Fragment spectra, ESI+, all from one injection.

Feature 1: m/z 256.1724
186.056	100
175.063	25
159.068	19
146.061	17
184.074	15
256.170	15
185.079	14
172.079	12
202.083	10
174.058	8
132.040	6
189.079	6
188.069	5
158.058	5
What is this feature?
Ion formula probably C17H22NO+. Some main peaks are unassigned, so the spectrum may be mixed. Retention 4.3 min.

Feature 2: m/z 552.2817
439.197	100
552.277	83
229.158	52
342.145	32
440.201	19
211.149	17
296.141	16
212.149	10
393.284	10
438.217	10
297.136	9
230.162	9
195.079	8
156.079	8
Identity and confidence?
Likely formula C27H39N5O6 ([M+Na]+, ion C27H39N5NaO6+). Another ion of the same compound would help confirm this. Retention 2.9 min.
Peaks:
211.149 C16H19+
552.277 C27H39N5NaO6+ (precursor)

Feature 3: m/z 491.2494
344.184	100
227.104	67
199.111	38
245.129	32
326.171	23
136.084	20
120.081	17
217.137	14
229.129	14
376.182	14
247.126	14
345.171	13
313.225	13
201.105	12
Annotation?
Ion formula probably C24H35N4O7+. Retention 2.6 min.
Peaks:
120.081 C8H10N+
199.111 C14H15O+
227.104 C10H15N2O4+
229.129 C9H17N4O3+
245.129 C14H17N2O2+
247.126 C10H19N2O5+
326.171 C15H24N3O5+
376.182 C19H26N3O5+

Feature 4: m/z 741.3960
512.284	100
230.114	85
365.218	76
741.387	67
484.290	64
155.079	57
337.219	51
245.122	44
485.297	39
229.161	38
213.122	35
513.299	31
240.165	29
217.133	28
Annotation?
Tentatively CCC(C)C(NC(=O)C1CCCN1C(=O)CNC(=O)C1CCCN1C(=O)C(N)Cc1ccccc1)C(=O)N1CCCC1C(=O)NC(CC(N)=O)C(=O)O or a related isomer (C36H52N8O9, [M+H]+). Retention 2.7 min.
Peaks:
217.133 C13H17N2O+
229.161 C16H21O+
240.165 C7H22N5O4+
741.387 C36H53N8O9+ (precursor)
Ranked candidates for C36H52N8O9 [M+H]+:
CCC(C)C(NC(=O)C1CCCN1C(=O)CNC(=O)C1CCCN1C(=O)C(N)Cc1ccccc1)C(=O)N1CCCC1C(=O)NC(CC(N)=O)C(=O)O, p=0.50
CC(C)CC(NC(=O)C1CCCN1C(=O)CNC(=O)C1CCCN1C(=O)C(N)Cc1ccccc1)C(=O)N1CCCC1C(=O)NC(CC(N)=O)C(=O)O (in silico), p=0.03
other, p=0.47

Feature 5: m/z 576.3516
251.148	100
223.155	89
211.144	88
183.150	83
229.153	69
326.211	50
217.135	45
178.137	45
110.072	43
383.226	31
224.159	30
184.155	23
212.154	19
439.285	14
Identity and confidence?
Likely formula C28H45N7O6 ([M+H]+, ion C28H46N7O6+). Class: Polypeptides. Retention 3.0 min.
Peaks:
110.072 C5H8N3+
183.150 C10H19N2O+
211.144 C11H19N2O2+
217.135 C13H17N2O+
229.153 C11H21N2O3+
Ranked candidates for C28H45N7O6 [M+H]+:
CC(C)CC(NC(=O)C1CCCN1C(=O)C(CC(C)C)NC(=O)C(N)Cc1cnc[nH]1)C(=O)N1CCCC1C(=O)O, p=0.18
CCC(C)C(NC(=O)C(N)Cc1cnc[nH]1)C(=O)N1CCCC1C(=O)NC(CC(C)C)C(=O)N1CCCC1C(=O)O (in silico), p=0.07
CCC(C)C(NC(=O)C1CCCN1C(=O)C(NC(=O)C(N)Cc1cnc[nH]1)C(C)CC)C(=O)N1CCCC1C(=O)O (in silico), p=0.05
CC(C)CC(N)C(=O)NC(Cc1cnc[nH]1)C(=O)N1CCCC1C(=O)NC(CC(C)C)C(=O)N1CCCC1C(=O)O (in silico), p=0.03
other, p=0.67

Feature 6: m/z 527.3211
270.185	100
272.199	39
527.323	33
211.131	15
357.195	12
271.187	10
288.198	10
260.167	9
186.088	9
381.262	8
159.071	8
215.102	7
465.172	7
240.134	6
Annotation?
Tentatively Rha-C10-C10, CCCCCCCC(CC(=O)O)OC(=O)CC(CCCCCCC)OC1OC(C)C(O)C(O)C1O or a related isomer (C26H48O9, [M+Na]+). Retention 4.4 min.
Peaks:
357.195 C18H29O7+
381.262 C20H38NaO5+
527.323 C26H48NaO9+ (precursor)
Ranked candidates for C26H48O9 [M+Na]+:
Rha-C10-C10, CCCCCCCC(CC(=O)O)OC(=O)CC(CCCCCCC)OC1OC(C)C(O)C(O)C1O, p=0.56
other, p=0.44

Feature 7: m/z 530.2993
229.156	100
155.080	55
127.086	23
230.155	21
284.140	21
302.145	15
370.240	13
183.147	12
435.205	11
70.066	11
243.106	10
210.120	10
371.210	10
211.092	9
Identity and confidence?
Ion formula probably C27H40N5O6+. Retention 3.0 min.
Peaks:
70.066 C4H8N+
127.086 C6H11N2O+
210.120 C5H16N5O4+
211.092 C6H15N2O6+
230.155 C15H20NO+
243.106 C9H15N4O4+
302.145 C11H20N5O5+
370.240 C23H32NO3+
435.205 C24H27N4O4+ (loss of C3H13NO2)
Ranked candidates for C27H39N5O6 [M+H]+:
CCC(C)C(NC(=O)C1CCCN1C(=O)C(Cc1ccccc1)NC(=O)C1CCCN1C(=O)CN)C(=O)O, p=0.22
CC=C(NC(=O)C(C)N)C(=O)NC(Cc1ccccc1)C(=O)N1CCCC1C(=O)NC(CC(C)C)C(=O)O (in silico), p=0.03
CCC(C)C(NC(=O)C1CCCN1C(=O)C(Cc1ccccc1)NC(=O)CNC(=O)C1CCCN1)C(=O)O (in silico), p=0.03
other, p=0.72

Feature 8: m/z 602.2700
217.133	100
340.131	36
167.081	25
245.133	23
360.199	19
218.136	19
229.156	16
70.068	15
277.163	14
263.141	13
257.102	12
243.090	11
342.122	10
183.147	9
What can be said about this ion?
Likely formula C29H39N5O7S ([M+H]+, ion C29H40N5O7S+). A better scan would help confirm this. Retention 3.0 min.
Peaks:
167.081 C8H11N2O2+
217.133 C13H17N2O+
Ranked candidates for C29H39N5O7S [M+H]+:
CSCCC(NC(=O)C1CCC(=O)N1)C(=O)N1CCCC1C(=O)NC(Cc1ccccc1)C(=O)N1CCCC1C(=O)O (in silico), p=0.18
other, p=0.82

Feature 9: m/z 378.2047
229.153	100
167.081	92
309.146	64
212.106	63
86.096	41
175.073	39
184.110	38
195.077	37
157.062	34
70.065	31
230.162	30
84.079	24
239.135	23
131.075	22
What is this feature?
Ion formula probably C19H28N3O5+. A better scan would help confirm this. Retention 2.6 min.
Peaks:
70.065 C4H8N+
84.079 C5H10N+
86.096 C5H12N+
157.062 C6H9N2O3+
167.081 C8H11N2O2+
184.110 C13H14N+
195.077 C9H11N2O3+
212.106 C14H14NO+
229.153 C11H21N2O3+
309.146 C15H21N2O5+ (loss of C4H7N)

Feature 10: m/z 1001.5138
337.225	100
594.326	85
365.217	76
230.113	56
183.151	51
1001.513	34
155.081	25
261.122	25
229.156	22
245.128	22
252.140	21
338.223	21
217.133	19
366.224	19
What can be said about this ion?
Tentatively CCC(C)C(NC(=O)C1CCCN1C(=O)CNC(=O)C1CCCN1C(=O)C(Cc1ccccc1)NC(=O)C1CCCN1C(=O)C(N)Cc1ccc(O)cc1)C(=O)N1CCCC1C(=O)NC(CC(N)=O)C(=O)O or a related isomer (C50H68N10O12, [M+H]+). Class: Carboxylic acids and derivatives. Retention 2.9 min.
Peaks:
155.081 C7H11N2O2+
183.151 C10H19N2O+
217.133 C13H17N2O+
1001.513 C50H69N10O12+ (precursor)
Ranked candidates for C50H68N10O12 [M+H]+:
CCC(C)C(NC(=O)C1CCCN1C(=O)CNC(=O)C1CCCN1C(=O)C(Cc1ccccc1)NC(=O)C1CCCN1C(=O)C(N)Cc1ccc(O)cc1)C(=O)N1CCCC1C(=O)NC(CC(N)=O)C(=O)O, p=0.38
other, p=0.62

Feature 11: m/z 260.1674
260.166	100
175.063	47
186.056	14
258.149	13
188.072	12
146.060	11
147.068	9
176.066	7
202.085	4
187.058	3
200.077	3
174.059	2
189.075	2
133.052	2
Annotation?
Likely formula C16H21NO2 ([M+H]+, ion C16H22NO2+). Retention 4.4 min.
Peaks:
146.060 C9H8NO+
188.072 C11H10NO2+ (loss of C5H12)
202.085 C12H12NO2+ (loss of C4H10)
260.166 C16H22NO2+ (precursor)
Ranked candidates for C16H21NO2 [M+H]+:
2-heptyl-3-hydroxy-4(1H)-Quinolone, CCCCCCCc1nc2ccccc2c(O)c1O, p=0.38
other, p=0.62

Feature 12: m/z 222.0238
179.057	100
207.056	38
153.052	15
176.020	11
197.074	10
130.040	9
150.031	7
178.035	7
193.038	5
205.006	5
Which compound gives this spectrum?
Ion formula probably C10H8NO3S+. A better scan would help confirm this. Some main peaks are unassigned, so the spectrum may be mixed. Retention 3.4 min.

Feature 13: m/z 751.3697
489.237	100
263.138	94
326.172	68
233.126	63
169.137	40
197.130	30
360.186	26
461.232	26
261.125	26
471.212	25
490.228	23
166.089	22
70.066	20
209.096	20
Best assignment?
Tentatively CC(C)C(NC(=O)C1CCCN1C(=O)C(N)Cc1ccc(O)cc1)C(=O)NC(CCC(=O)O)C(=O)N1CCCC1C(=O)NC(Cc1ccccc1)C(=O)O or a related isomer (C38H50N6O10, [M+H]+). A better scan would help confirm this. Retention 2.9 min.
Peaks:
70.066 C4H8N+
209.096 C15H13O+
Ranked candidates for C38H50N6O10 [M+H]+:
CC(C)C(NC(=O)C1CCCN1C(=O)C(N)Cc1ccc(O)cc1)C(=O)NC(CCC(=O)O)C(=O)N1CCCC1C(=O)NC(Cc1ccccc1)C(=O)O, p=0.63
other, p=0.37

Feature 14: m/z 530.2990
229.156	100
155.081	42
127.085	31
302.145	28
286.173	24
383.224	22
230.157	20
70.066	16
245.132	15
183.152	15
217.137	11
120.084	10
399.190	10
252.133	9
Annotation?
Ion formula probably C27H40N5O6+. Retention 2.6 min.
Peaks:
70.066 C4H8N+
155.081 C7H11N2O2+
229.156 C11H21N2O3+
245.132 C19H17+
302.145 C11H20N5O5+
399.190 C22H27N2O5+
Ranked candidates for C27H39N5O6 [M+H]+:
CCC(C)C(NC(=O)C1CCCN1C(=O)C(Cc1ccccc1)NC(=O)C1CCCN1C(=O)CN)C(=O)O, p=0.07
CC(C)CC(NC(=O)C1CCCN1C(=O)CNC(=O)C(Cc1ccccc1)NC(=O)C1CCCN1)C(=O)O (in silico), p=0.06
CC(C)CC(NC(=O)C1CCCN1C(=O)C(Cc1ccccc1)NC(=O)C1CCCN1C(=O)CN)C(=O)O, p=0.05
other, p=0.82

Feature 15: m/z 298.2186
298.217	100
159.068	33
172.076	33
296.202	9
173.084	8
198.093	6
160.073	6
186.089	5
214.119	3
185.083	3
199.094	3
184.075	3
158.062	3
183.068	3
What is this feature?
Tentatively CCCCCCCCC=CCc1cc(=O)c2ccccc2[nH]1 or a related isomer (C20H27NO, [M+H]+). Class: Quinolines and derivatives. Retention 4.6 min.
Peaks:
158.062 C10H8NO+
172.076 C11H10NO+
184.075 C12H10NO+
198.093 C13H12NO+
298.217 C20H28NO+ (precursor)
Ranked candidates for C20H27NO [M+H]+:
CCCCCCCCC=CCc1cc(=O)c2ccccc2[nH]1, p=0.51
2-[(E)-dec-1-enyl]-1-methylquinolin-4-one, CCCCCCCCC=Cc1cc(=O)c2ccccc2n1C, p=0.06
2-octyl-1-prop-1-enylquinolin-4-one, CC=Cn1c(CCCCCCCC)cc(=O)c2ccccc21, p=0.04
other, p=0.39

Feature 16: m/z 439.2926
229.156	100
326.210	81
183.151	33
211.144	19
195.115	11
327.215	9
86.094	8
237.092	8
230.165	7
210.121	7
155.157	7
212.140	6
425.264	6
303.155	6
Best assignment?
Ion formula probably C22H39N4O5+. Retention 2.9 min.
Peaks:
183.151 C10H19N2O+
195.115 C15H15+
211.144 C11H19N2O2+
212.140 C10H18N3O2+
229.156 C11H21N2O3+
230.165 C14H20N3+
237.092 C16H13O2+
Ranked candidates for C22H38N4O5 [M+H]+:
CC(C)CC(N)C(=O)N1CCCC1C(=O)N1CCCC1C(=O)NC(CC(C)C)C(=O)O, p=0.07
CCC(C)C(N)C(=O)N1CCCC1C(=O)N1CCCC1C(=O)NC(C(=O)O)C(C)CC (in silico), p=0.04
other, p=0.89

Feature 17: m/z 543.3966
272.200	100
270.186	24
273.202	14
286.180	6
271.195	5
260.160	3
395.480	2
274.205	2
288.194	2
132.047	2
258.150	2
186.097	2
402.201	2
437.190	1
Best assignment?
Ion formula probably C36H51N2O2+. Retention 4.6 min.
Peaks:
270.186 C18H24NO+
272.200 C18H26NO+
286.180 C18H24NO2+

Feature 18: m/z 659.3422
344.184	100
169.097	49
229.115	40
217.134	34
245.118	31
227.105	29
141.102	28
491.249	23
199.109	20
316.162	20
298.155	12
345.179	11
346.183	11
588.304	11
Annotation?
Likely formula C32H46N6O9 ([M+H]+, ion C32H47N6O9+). Class: Carboxylic acids and derivatives. A better scan would help confirm this. Retention 2.7 min.
Peaks:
141.102 C7H13N2O+
169.097 C8H13N2O2+
217.134 C13H17N2O+
229.115 C5H17N4O6+
298.155 C17H20N3O2+
588.304 C29H42N5O8+ (loss of C3H5NO)
Ranked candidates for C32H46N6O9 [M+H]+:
CC(N)C(=O)N1CCCC1C(=O)NC(Cc1ccccc1)C(=O)N1CCCC1C(=O)NC(CCC(=O)O)C(=O)NC(C(=O)O)C(C)C (in silico), p=0.20
other, p=0.80

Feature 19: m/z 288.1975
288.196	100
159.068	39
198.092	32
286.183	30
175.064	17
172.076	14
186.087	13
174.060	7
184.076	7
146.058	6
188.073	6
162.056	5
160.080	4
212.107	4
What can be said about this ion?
Ion formula C18H26NO2+; adduct and structure open. Retention 4.1 min.

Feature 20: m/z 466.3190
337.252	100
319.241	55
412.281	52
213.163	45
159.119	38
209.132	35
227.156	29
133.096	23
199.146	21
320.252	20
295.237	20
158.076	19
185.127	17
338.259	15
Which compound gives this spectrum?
Likely formula C26H40O6 ([M+NH4]+, ion C26H44NO6+). Class: Steroids and steroid derivatives. Retention 3.6 min.
Peaks:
159.119 C12H15+
199.146 C15H19+
209.132 C16H17+
213.163 C16H21+
319.241 C24H31+
337.252 C24H33O+

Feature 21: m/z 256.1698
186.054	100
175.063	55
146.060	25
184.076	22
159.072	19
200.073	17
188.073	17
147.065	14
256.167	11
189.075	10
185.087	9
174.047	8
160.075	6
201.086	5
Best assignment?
Ion formula probably C17H22NO+. Some main peaks are unassigned, so the spectrum may be mixed. Retention 4.2 min.

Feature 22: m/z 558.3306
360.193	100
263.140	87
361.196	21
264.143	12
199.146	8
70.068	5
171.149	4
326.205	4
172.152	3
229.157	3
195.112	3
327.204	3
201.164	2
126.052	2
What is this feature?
Likely CC(C)C(N)C(=O)NC(C(=O)N1CCCC1C(=O)N1CCCC1C(=O)NC(Cc1ccccc1)C(=O)O)C(C)C or a close isomer (C29H43N5O6, [M+H]+). Class: Polypeptides. Retention 2.8 min.
Peaks:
171.149 C9H19N2O+
360.193 C19H26N3O4+
Ranked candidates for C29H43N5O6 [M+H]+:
CC(C)C(N)C(=O)NC(C(=O)N1CCCC1C(=O)N1CCCC1C(=O)NC(Cc1ccccc1)C(=O)O)C(C)C, p=0.77
other, p=0.23

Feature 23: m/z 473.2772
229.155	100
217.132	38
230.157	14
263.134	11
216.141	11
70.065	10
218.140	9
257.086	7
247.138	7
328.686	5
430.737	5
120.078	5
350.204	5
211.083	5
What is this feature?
Likely formula C25H36N4O5 ([M+H]+, ion C25H37N4O5+). Class: Polypeptides. A better scan would help confirm this. Retention 2.8 min.
Peaks:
70.065 C4H8N+
120.078 C3H10N3O2+
211.083 C8H11N4O3+
218.140 C10H20NO4+
229.155 C11H21N2O3+
247.138 C9H19N4O4+
257.086 C9H13N4O5+
263.134 C9H19N4O5+
350.204 C18H28N3O4+
Ranked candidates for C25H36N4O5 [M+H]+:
CCC(C)C(NC(=O)C1CCCN1C(=O)C(Cc1ccccc1)NC(=O)C1CCCN1)C(=O)O (in silico), p=0.15
CC(C)CC(NC(=O)C1CCCN1C(=O)C(Cc1ccccc1)NC(=O)C1CCCN1)C(=O)O (in silico), p=0.03
other, p=0.82

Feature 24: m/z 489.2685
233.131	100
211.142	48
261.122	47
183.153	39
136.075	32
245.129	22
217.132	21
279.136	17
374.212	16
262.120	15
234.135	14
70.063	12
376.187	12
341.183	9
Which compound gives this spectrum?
Tentatively CC(C)CC(N)C(=O)N1CCCC1C(=O)NC(Cc1ccc(O)cc1)C(=O)N1CCCC1C(=O)O or a related isomer (C25H36N4O6, [M+H]+). Class: Polypeptides. Retention 2.5 min.
Peaks:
136.075 C8H10NO+
217.132 C13H17N2O+
233.131 C18H17+
245.129 C14H17N2O2+
Ranked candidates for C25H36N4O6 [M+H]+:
CC(C)CC(N)C(=O)N1CCCC1C(=O)NC(Cc1ccc(O)cc1)C(=O)N1CCCC1C(=O)O, p=0.38
CCC(C)C(N)C(=O)N1CCCC1C(=O)NC(Cc1ccc(O)cc1)C(=O)N1CCCC1C(=O)O (in silico), p=0.06
other, p=0.56

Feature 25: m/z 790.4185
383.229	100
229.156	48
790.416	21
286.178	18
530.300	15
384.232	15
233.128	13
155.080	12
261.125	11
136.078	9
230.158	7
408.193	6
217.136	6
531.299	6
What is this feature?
Tentatively CCC(C)C(NC(=O)C1CCCN1C(=O)CNC(=O)C1CCCN1C(=O)C(Cc1ccccc1)NC(=O)C1CCCN1C(=O)C(N)Cc1ccc(O)cc1)C(=O)O or a related isomer (C41H55N7O9, [M+H]+). Retention 3.0 min.
Peaks:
217.136 C13H17N2O+
233.128 C13H17N2O2+
790.416 C41H56N7O9+ (precursor)
Ranked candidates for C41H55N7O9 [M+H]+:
CCC(C)C(NC(=O)C1CCCN1C(=O)CNC(=O)C1CCCN1C(=O)C(Cc1ccccc1)NC(=O)C1CCCN1C(=O)C(N)Cc1ccc(O)cc1)C(=O)O, p=0.69
other, p=0.31

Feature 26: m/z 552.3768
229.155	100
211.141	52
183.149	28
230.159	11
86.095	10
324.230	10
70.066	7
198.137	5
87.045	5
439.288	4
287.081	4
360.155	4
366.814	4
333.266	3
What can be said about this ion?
Likely formula C28H49N5O6 ([M+H]+, ion C28H50N5O6+). Retention 3.1 min.
Peaks:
70.066 C4H8N+
86.095 C5H12N+
87.045 C4H7O2+
183.149 C10H19N2O+
211.141 C6H19N4O4+
229.155 C11H21N2O3+
324.230 C17H30N3O3+
439.288 C22H39N4O5+
Ranked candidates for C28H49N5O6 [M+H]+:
CC(C)CC(N)C(=O)N1CCCC1C(=O)NC(CC(C)C)C(=O)N1CCCC1C(=O)NC(CC(C)C)C(=O)O, p=0.15
CCC(C)C(N)C(=O)N1CCCC1C(=O)NC(C(=O)N1CCCC1C(=O)NC(C(=O)O)C(C)CC)C(C)CC (in silico), p=0.03
other, p=0.82

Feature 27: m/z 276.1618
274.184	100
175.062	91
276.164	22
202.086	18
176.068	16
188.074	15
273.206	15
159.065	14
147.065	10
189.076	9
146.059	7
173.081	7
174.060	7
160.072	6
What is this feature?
Ion formula probably C16H22NO3+. A better scan would help confirm this. Retention 4.3 min.

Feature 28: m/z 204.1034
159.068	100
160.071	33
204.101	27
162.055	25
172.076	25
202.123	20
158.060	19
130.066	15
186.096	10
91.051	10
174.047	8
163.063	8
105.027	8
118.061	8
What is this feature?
Likely formula C12H13NO2 ([M+H]+, ion C12H14NO2+). A better scan would help confirm this. Retention 2.8 min.
Peaks:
130.066 C9H8N+ (loss of C3H6O2)
158.060 C10H8NO+ (loss of C2H6O)
162.055 C9H8NO2+ (loss of C3H6)
172.076 C11H10NO+ (loss of CH4O)
204.101 C12H14NO2+ (precursor)

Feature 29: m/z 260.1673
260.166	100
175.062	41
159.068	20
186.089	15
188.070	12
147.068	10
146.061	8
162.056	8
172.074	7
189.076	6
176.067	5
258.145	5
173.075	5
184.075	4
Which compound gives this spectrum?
Reads as calcium adduct ion (CaC15H26N+). Retention 3.5 min.

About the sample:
Organism or sample type: Pseudomonas aeruginosa
Acquired on: microTOF LC
Study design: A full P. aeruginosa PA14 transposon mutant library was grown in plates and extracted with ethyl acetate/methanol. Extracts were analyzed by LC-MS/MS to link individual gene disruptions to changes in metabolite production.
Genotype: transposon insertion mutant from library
Extract: ethyl acetate/methanol
Strain: PA14
Dataset: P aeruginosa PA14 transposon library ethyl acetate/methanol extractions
Tags: proteomics
MassIVE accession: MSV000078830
